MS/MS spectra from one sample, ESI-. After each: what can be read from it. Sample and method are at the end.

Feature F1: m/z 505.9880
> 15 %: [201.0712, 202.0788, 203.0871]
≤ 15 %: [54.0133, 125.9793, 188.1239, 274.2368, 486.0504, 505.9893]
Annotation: Reads as copper adduct ion (CuC13H18N3O12Cl-). Eluted at 348 s. Collision energy 10.

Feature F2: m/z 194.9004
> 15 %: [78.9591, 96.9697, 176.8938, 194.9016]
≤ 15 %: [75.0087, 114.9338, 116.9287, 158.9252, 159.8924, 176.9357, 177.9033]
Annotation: Likely inorganic or metal-containing ion. The spectrum may be mixed. Eluted at 348 s. Collision energy 40.

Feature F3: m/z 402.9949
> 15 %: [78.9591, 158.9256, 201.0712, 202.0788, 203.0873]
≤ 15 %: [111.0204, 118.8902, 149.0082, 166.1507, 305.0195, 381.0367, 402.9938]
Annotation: Composition C9H13N2O12P2-; not identified further. Some main peaks are unassigned, so the spectrum may be mixed. Eluted at 349 s. Collision energy 50.

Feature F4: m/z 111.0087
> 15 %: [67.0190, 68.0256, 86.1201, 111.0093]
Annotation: Ion C5H3O3-, likely [M-H]- of C5H4O3; structure open. Eluted at 349 s. Collision energy 30.

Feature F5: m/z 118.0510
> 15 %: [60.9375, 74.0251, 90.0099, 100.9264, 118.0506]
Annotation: Composition C4H8NO3-; not identified further. Eluted at 350 s. Collision energy 25.

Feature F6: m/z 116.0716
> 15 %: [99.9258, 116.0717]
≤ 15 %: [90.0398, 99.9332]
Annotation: Composition C5H10NO2-; not identified further. Eluted at 350 s. Collision energy 30.

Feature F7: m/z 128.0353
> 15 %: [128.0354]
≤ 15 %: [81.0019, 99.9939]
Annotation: Composition C5H6NO3-; not identified further. This scan alone may not settle the call. Eluted at 350 s. Collision energy 20.

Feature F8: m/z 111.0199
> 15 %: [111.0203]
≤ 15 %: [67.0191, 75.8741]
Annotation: Composition C4H3N2O2-; not identified further. This scan alone may not settle the call. The spectrum may be mixed. Eluted at 350 s. Collision energy 30.

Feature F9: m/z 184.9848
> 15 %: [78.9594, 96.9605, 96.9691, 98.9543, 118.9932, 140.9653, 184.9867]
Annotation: Likely inorganic or metal-containing ion. Eluted at 351 s. Collision energy 50.

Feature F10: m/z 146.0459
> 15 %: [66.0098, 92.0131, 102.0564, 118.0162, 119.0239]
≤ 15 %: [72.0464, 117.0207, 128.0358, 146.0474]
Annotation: Mass differences fit CO2 to 102.0564. By mass alone: 128.0358 C5H6NO3-, 102.0564 C4H8NO2-. Eluted at 351 s. Collision energy 50.

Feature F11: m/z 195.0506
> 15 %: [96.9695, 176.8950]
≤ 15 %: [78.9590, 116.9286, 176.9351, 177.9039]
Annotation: Tentative composition C6H11O7-. This scan alone may not settle the call. The spectrum may be mixed. Eluted at 351 s. Collision energy 30.

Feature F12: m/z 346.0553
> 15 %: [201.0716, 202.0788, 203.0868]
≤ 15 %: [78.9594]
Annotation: Tentative composition C10H13N5O7P-. Some main peaks are unassigned, so the spectrum may be mixed. Eluted at 351 s. Collision energy 50.

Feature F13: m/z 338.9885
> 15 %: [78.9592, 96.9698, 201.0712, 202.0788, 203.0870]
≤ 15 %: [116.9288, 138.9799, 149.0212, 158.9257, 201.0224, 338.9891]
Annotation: Tentative composition C6H13O12P2-. Some main peaks are unassigned, so the spectrum may be mixed. Eluted at 352 s. Collision energy 50.

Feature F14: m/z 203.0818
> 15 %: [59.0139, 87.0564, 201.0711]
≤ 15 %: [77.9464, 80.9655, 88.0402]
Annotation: By mass alone: 88.0402 C3H6NO2-, 87.0564 C3H7N2O-, 59.0139 C2H3O2-. The spectrum may be mixed. Eluted at 352 s. Collision energy 60.

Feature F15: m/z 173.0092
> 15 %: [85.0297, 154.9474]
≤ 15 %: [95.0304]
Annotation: Ion C6H5O6-, likely [M-H]- of C6H6O6; structure open. Some main peaks are unassigned, so the spectrum may be mixed. Eluted at 352 s. Collision energy 40.

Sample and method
MS platform: Thermo Orbitrap Exploris 120
Sample metadata: run type: pooled QC; chromatography: HILIC; Atlantis Premier BEH Z-HILIC Column (2.1 × 100 mm, 1.7 μm); material: Colon
Title: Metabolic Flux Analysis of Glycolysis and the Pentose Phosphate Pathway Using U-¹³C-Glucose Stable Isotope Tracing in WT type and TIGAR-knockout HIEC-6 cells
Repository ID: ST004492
